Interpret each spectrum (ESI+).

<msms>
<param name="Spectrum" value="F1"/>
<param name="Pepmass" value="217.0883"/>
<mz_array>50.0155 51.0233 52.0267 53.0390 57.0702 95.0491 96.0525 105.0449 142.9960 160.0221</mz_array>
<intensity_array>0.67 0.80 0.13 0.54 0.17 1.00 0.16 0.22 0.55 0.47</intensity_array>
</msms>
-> Fragments with one fitting formula: 95.0491 C6H7O+, 57.0702 C4H9+, 53.0390 C4H5+, 51.0233 C4H3+. Tentative formulas, best first: C10H17O3S+ (score 0.11, explains 51%). Observed at 715 s.

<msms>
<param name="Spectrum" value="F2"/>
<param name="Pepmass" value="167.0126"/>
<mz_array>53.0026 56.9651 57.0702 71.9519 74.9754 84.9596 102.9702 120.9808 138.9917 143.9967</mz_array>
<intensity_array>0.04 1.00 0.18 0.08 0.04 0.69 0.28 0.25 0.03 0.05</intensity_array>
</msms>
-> Likely inorganic or metal-containing ion. Observed at 707 s.

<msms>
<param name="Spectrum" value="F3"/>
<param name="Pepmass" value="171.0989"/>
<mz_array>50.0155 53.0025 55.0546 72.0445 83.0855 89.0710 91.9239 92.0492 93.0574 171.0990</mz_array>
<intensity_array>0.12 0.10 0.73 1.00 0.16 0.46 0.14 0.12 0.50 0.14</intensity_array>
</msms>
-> Ion formula probably C12H12N+. What was isolated is the M+1 isotope of that ion. Observed at 720 s.

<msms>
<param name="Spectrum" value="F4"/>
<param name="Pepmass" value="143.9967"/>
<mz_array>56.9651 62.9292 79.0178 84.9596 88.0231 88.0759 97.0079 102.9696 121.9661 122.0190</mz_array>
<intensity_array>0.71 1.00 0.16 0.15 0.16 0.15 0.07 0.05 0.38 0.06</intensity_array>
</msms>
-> Likely inorganic or metal-containing ion. Observed at 708 s.

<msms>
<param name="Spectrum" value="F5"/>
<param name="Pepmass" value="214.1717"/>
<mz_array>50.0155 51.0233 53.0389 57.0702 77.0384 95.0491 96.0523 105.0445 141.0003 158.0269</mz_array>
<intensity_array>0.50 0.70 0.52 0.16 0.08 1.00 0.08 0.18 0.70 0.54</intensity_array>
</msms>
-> No confident match or formula. Observed at 709 s.

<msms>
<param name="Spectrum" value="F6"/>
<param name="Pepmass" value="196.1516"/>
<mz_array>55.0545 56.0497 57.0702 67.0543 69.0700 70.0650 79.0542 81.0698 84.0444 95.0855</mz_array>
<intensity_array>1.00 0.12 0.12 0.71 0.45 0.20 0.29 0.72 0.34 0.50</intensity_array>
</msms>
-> Not annotated. Observed at 727 s.

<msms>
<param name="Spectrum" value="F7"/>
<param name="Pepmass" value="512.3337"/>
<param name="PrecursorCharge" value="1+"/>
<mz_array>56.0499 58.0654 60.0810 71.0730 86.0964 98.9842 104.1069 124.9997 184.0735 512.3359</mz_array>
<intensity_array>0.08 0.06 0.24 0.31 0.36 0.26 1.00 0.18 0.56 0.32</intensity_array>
<ann>"C3H6N+" "C3H8N+" "C3H10N+" "" "C5H12N+" "H4O4P+" "C5H14NO+" "C2H6O4P+" "C5H15NO4P+" "C24H51NO8P+ (precursor)"</ann>
</msms>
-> Tentatively the lipid LPC 16:0;O (C24H50NO8P, [M+H]+). Observed at 726 s.

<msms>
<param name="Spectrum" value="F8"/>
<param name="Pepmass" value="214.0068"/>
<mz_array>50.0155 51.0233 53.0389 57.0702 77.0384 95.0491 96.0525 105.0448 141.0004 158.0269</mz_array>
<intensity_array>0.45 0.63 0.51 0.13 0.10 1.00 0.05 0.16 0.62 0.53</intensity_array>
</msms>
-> Unknown. Observed at 708 s.

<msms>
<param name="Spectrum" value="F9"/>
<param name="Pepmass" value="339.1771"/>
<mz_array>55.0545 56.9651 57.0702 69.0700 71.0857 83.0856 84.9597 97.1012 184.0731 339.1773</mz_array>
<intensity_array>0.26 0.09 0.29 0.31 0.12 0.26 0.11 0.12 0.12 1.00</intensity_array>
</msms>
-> Fragments with one fitting formula: 97.1012 C7H13+, 83.0856 C6H11+, 71.0857 C5H11+, 69.0700 C5H9+, 57.0702 C4H9+, 55.0545 C4H7+. Tentative formulas, best first: C16H26F3O4+ (score 0.19, explains 69%); C16H28NaO6+ (score 0.12, explains 69%). Observed at 709 s.

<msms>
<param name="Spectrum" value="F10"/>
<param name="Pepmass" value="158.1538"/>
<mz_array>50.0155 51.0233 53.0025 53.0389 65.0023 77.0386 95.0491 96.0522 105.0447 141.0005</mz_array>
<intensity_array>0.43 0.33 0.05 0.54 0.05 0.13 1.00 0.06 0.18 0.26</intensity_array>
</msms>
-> Not annotated. Observed at 712 s.

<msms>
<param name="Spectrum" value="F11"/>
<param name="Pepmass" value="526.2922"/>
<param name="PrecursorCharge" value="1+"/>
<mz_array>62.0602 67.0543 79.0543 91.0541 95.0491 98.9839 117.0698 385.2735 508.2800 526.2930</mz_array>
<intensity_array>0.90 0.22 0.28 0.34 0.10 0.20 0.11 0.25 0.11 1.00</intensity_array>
<ann>"C2H8NO+" "C5H7+" "C6H7+" "C7H7+" "C6H7O+" "H4O4P+" "C9H9+" "C25H37O3+" "C27H43NO6P+ (loss of H2O)" "C27H45NO7P+ (precursor)"</ann>
</msms>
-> Tentatively the lipid LPE 22:6 (C27H44NO7P, [M+H]+). Observed at 719 s.

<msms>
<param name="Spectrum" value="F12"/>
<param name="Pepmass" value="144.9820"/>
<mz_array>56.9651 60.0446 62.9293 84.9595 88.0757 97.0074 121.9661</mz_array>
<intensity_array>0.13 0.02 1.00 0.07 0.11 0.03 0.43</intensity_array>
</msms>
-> Likely inorganic or metal-containing ion. Observed at 727 s.

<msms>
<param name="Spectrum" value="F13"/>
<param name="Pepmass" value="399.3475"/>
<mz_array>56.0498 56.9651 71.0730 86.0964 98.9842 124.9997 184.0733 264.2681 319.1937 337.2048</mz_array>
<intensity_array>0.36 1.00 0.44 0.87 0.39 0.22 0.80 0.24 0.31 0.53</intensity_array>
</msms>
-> Fragments with one fitting formula: 86.0964 C5H12N+, 56.0498 C3H6N+. Observed at 721 s.

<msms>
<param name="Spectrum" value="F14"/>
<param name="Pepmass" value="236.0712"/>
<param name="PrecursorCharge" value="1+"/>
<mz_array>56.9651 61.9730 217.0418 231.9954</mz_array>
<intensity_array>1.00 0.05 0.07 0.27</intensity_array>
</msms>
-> Ion formula probably C15H10NO2+. Possibly formed in the source. Much of the strong signal is not assigned to this ion. Observed at 718 s.

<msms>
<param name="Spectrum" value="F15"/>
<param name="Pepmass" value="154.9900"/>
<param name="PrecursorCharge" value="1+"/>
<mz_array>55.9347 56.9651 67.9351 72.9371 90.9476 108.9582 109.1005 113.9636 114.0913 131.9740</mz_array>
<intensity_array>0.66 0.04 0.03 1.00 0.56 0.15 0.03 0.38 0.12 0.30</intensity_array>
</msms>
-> Likely inorganic or metal-containing ion. Observed at 706 s.

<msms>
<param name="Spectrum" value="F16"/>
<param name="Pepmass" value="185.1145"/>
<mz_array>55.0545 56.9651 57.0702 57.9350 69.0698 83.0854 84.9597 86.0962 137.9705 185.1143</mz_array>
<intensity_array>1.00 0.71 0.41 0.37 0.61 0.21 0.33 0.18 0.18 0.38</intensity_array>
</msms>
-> Ion formula probably C13H14N+. What was isolated is the M+1 isotope of that ion. Observed at 724 s.

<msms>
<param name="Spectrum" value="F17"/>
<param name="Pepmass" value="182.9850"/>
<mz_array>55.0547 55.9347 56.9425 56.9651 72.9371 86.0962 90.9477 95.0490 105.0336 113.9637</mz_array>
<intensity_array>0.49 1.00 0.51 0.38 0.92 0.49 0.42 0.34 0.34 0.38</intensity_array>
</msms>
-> Likely inorganic or metal-containing ion. Observed at 727 s.

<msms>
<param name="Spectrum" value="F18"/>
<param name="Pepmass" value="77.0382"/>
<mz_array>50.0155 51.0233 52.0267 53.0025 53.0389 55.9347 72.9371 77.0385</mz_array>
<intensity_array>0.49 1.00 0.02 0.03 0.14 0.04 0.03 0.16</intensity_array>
<ann>"C4H2+•" "C4H3+ (loss of C2H2)" "" "" "" "" "" "C6H5+ (precursor)"</ann>
</msms>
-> Ion formula probably C6H5+. Observed at 711 s.
Structure candidates for C6H6O [M+H-H2O]+, most likely first: Phenol, Oc1ccccc1 (0.40); something else (0.60)

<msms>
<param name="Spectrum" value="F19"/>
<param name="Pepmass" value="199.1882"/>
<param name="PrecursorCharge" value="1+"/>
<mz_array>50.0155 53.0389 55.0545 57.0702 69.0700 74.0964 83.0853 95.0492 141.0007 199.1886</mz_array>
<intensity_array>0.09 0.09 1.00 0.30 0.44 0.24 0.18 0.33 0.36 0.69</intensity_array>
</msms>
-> C12H24NO+; most likely C12H23NO as [M+H]+. No structure assigned. What was isolated is the M+1 isotope of that ion. Observed at 724 s.

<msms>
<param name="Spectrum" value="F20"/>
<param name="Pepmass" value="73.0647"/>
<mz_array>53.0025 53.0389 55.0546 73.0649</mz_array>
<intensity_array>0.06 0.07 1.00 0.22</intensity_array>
<ann>"" "" "C4H7+ (loss of H2O)" "C4H9O+ (precursor)"</ann>
</msms>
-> C4H9O+; most likely C4H8O as [M+H]+. No structure assigned. Class: Organooxygen compounds. Observed at 728 s.
Structure candidates for C4H8O [M+H]+, most likely first: Butanone, CCC(C)=O (0.29); 2-methylpropanal, CC(C)C=O (0.11); something else (0.60)

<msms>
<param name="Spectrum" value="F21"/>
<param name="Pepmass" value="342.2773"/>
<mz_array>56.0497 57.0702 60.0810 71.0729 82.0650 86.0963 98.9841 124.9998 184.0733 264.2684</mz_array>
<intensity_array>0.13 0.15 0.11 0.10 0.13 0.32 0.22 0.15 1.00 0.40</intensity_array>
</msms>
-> Fragments with one fitting formula: 86.0963 C5H12N+, 82.0650 C5H8N+, 60.0810 C3H10N+, 57.0702 C4H9+, 56.0497 C3H6N+. Observed at 720 s.

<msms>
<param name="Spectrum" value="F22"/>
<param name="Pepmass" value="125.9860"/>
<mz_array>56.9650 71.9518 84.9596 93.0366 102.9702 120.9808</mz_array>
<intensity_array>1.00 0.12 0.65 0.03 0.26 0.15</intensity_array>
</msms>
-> Likely inorganic or metal-containing ion. Observed at 706 s.

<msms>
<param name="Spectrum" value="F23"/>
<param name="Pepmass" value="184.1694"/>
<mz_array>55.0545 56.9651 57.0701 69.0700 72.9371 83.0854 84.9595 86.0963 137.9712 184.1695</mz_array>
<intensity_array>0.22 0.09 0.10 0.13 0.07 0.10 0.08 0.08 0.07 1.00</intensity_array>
<ann>"C4H7+" "" "C4H9+" "C5H9+" "" "C6H11+" "" "C5H12N+ (loss of C6H10O)" "" "C11H22NO+ (precursor)"</ann>
</msms>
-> C11H22NO+; most likely C11H21NO as [M+H]+. No structure assigned. Observed at 711 s.

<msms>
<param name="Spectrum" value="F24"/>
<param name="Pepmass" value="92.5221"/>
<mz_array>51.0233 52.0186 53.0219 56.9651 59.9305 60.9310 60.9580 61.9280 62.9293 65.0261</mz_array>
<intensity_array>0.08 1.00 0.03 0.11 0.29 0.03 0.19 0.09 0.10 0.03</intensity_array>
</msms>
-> No annotation. Observed at 709 s.

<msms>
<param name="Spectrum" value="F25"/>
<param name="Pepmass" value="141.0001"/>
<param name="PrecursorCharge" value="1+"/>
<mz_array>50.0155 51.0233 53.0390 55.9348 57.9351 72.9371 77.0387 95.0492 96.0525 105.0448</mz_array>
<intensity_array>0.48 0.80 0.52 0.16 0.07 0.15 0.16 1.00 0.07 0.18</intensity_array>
<ann>"C4H2+•" "C4H3+ (loss of C2H2O2S)" "C4H5+ (loss of C2O2S)" "" "" "" "C6H5+ (loss of O2S)" "" "" ""</ann>
</msms>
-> Composition C6H5O2S+; not identified further. Class: Benzene and substituted derivatives. Possibly formed in the source. Observed at 728 s.

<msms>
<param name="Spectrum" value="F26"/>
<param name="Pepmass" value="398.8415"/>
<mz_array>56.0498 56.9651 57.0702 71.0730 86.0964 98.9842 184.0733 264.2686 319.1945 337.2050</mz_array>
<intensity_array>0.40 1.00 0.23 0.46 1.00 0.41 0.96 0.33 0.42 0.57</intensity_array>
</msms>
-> Fragments with one fitting formula: 86.0964 C5H12N+, 57.0702 C4H9+, 56.0498 C3H6N+. Observed at 713 s.

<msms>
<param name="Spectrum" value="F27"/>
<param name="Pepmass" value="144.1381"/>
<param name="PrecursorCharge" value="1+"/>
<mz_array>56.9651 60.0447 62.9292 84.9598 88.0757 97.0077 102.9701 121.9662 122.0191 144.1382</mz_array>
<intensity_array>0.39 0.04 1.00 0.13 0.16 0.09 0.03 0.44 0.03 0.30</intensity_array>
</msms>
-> C8H18NO+; most likely C8H17NO as [M+H]+. No structure assigned. Much of the strong signal is not assigned to this ion. Observed at 714 s.

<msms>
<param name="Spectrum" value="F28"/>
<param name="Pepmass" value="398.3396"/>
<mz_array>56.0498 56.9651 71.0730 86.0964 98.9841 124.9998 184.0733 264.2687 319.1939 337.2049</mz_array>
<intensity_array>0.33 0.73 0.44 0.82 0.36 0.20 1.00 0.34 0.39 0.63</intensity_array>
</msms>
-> Fragments with one fitting formula: 86.0964 C5H12N+, 56.0498 C3H6N+. Observed at 718 s.

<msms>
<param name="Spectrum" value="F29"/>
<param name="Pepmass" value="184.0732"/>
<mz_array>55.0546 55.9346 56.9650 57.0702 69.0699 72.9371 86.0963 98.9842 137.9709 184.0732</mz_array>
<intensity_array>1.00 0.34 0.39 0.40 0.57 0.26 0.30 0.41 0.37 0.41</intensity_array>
<ann>"C4H7+" "" "" "C4H9+" "C5H9+" "" "C5H12N+ (loss of H3PO4)" "H4O4P+ (loss of C5H11N)" "" "C5H15NO4P+ (precursor)"</ann>
</msms>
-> Ion formula probably C5H15NO4P+. Possibly formed in the source. Observed at 718 s.

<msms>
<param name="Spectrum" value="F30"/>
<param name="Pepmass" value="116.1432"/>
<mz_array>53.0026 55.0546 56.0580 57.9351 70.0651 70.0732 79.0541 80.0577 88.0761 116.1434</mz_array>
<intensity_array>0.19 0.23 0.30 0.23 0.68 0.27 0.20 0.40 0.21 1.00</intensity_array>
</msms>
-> Unknown. Observed at 717 s.

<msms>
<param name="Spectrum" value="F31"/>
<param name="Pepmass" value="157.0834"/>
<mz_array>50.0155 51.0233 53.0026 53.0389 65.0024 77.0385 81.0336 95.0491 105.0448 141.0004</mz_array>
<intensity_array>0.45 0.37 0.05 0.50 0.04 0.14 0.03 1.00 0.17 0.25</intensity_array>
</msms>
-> Tentative formulas, best first: C6H14NaO3+ (score 0.12, explains 81%). Observed at 717 s.

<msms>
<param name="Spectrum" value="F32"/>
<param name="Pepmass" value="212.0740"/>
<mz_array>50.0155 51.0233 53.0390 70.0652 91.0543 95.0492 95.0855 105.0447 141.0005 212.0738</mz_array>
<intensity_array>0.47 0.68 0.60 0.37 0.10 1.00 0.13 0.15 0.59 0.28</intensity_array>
<ann>"C4H2+•" "C4H3+" "C4H5+" "C4H8N+" "C7H7+" "C6H7O+" "C7H11+" "" "C6H5O2S+ (loss of C4H9N)" "C10H14NO2S+ (precursor)"</ann>
</msms>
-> Ion formula probably C10H14NO2S+. Observed at 725 s.
Structure candidates for C10H13NO2S [M+H]+, most likely first: 1-(benzenesulfonyl)pyrrolidine, O=S(=O)(c1ccccc1)N1CCCC1 (0.44); something else (0.56)

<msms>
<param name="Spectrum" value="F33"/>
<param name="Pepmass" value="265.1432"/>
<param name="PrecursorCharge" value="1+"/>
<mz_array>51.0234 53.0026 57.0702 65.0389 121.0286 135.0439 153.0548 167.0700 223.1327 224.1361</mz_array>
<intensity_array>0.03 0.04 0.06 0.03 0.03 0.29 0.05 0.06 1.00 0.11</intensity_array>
<ann>"" "C3HO+" "C4H9+" "" "" "C8H7O2+" "C8H9O3+" "C9H11O3+ (loss of C6H10O)" "C13H19O3+ (loss of C2H2O)" ""</ann>
</msms>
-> C15H21O4+; most likely C15H20O4 as [M+H]+. No structure assigned. Observed at 718 s.

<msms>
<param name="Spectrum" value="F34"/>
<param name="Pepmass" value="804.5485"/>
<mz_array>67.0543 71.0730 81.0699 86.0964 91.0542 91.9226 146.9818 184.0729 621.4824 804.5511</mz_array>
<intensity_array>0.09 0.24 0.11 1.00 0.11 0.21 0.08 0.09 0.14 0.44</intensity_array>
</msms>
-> Fragments with one fitting formula: 91.0542 C7H7+, 86.0964 C5H12N+, 81.0699 C6H9+, 67.0543 C5H7+. Observed at 723 s.

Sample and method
Sample origin: Homo sapiens
Acquired on: Q Exactive
Study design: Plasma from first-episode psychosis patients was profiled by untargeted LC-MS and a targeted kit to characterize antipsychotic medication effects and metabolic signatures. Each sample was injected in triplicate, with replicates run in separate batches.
Material: plasma
Clinical group: first episode psychosis
Dataset: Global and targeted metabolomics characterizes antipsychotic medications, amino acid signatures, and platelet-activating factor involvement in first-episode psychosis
